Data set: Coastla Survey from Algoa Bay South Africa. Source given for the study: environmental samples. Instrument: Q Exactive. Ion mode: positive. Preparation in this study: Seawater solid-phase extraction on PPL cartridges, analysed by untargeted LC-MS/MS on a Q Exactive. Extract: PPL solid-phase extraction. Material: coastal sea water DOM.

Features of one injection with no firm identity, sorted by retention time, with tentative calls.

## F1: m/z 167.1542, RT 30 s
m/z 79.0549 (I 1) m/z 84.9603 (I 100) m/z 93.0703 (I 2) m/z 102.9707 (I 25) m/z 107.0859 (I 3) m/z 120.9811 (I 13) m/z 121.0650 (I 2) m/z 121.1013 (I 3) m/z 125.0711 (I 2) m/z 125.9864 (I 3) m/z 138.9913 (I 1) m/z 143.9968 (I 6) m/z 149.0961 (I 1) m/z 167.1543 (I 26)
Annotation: Likely inorganic or metal-containing ion. This scan alone may not settle the call.

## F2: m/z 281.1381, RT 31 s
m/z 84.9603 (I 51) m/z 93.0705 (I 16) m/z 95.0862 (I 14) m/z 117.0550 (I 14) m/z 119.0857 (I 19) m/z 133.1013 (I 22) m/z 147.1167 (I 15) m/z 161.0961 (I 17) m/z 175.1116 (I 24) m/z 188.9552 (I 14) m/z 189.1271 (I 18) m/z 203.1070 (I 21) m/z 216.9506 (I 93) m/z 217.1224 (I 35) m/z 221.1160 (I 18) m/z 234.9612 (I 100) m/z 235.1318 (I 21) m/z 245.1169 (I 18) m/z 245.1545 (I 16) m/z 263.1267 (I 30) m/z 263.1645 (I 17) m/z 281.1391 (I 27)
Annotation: Likely formula C15H20O5 ([M+H]+, ion C15H21O5+).
Assigned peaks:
  281.1391: C15H21O5+ (precursor)
  245.1169: C15H17O3+ loss of 2 H2O
  217.1224: C14H17O2+ loss of CH2O2 + H2O
  203.1070: C13H15O2+ loss of C2H6O3
  189.1271: C13H17O+ loss of C2H4O4
  175.1116: C12H15O+
  161.0961: C11H13O+
  147.1167: C11H15+
  119.0857: C9H11+
  117.0550: C5H9O3+
  95.0862: C7H11+
  93.0705: C7H9+

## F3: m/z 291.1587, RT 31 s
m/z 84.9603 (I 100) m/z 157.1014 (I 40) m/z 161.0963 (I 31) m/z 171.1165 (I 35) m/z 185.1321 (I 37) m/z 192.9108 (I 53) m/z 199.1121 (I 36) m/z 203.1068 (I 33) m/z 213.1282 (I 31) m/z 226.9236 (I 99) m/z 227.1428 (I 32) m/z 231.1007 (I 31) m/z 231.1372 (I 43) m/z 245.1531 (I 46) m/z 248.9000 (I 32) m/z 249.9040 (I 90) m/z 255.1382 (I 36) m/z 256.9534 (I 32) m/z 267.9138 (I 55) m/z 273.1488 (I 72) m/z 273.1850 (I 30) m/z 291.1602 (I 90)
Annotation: Best ion formula, uncertain: C17H23O4+.
Assigned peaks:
  291.1602: C17H23O4+ (precursor)
  273.1488: C17H21O3+ loss of H2O
  255.1382: C17H19O2+ loss of 2 H2O
  245.1531: C16H21O2+ loss of CH2O2
  231.1372: C15H19O2+ loss of C2H4O2
  231.1007: C14H15O3+ loss of C3H8O
  227.1428: C16H19O+ loss of CH2O2 + H2O
  213.1282: C15H17O+ loss of C2H6O3
  203.1068: C13H15O2+ loss of C4H8O2
  199.1121: C14H15O+ loss of C3H8O3
  185.1321: C14H17+
  171.1165: C13H15+
  161.0963: C11H13O+
  157.1014: C12H13+

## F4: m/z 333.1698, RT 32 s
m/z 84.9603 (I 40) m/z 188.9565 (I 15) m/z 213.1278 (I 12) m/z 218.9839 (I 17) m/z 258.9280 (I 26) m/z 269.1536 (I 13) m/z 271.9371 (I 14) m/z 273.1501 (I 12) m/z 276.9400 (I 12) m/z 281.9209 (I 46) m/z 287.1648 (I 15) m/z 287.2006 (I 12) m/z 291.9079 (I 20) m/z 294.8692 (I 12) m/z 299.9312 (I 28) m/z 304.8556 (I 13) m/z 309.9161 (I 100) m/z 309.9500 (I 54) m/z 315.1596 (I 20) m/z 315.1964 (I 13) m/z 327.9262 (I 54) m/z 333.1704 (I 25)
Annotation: Best ion formula, uncertain: C19H25O5+. Much of the strong signal is not assigned to this ion.

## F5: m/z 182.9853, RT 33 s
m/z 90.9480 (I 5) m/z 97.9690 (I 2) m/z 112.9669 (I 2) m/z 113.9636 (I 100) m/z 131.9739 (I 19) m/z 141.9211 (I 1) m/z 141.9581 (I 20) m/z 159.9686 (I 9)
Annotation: Likely inorganic or metal-containing ion.

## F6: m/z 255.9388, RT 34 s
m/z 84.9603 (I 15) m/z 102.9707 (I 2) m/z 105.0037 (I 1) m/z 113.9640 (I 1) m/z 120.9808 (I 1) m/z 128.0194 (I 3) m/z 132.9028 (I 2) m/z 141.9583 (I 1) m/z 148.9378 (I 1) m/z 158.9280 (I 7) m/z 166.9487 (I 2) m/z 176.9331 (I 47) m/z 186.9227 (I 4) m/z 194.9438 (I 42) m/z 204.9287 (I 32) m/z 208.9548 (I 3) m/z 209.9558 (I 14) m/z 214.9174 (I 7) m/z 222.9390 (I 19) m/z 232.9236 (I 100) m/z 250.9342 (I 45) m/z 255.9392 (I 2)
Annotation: Likely inorganic or metal-containing ion.

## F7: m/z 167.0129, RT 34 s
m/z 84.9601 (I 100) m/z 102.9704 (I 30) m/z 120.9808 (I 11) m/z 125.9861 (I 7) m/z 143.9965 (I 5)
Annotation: Likely inorganic or metal-containing ion.

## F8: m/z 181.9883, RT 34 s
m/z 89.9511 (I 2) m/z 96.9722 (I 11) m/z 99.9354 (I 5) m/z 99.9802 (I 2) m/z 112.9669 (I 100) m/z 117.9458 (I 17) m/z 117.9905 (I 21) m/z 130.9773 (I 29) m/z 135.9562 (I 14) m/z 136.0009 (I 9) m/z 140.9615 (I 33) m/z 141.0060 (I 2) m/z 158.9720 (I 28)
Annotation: Likely inorganic or metal-containing ion.
